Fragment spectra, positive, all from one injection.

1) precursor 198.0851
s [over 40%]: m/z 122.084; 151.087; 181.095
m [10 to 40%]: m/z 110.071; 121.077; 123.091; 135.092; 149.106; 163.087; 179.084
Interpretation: The ion is C6H13N3NaO3+. This ion alone may not settle the call. Much of the strong signal is not assigned to this ion. RT = 0.3 min

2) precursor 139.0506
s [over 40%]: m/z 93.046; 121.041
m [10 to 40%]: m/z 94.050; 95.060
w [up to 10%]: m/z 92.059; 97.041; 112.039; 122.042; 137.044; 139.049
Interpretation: The ion is C6H7N2O2+. This scan alone may not settle the call. RT = 0.3 min

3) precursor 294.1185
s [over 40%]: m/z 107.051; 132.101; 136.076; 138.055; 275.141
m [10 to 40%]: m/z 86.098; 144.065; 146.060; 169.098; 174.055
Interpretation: Tentative composition C11H20NO8+. RT = 0.4 min

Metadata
Source: Mus musculus
MS platform: impact
Sample metadata: material: caecum tissue; health: healthy; method: C18 RP-UHPLC, Bruker Maxis Impact, positive ESI; extract: methanol-water (1:1)
Data set: SEED Grants - Intestinal FXR agonism protects against colon cancer via secondary metabolites communication
Accession: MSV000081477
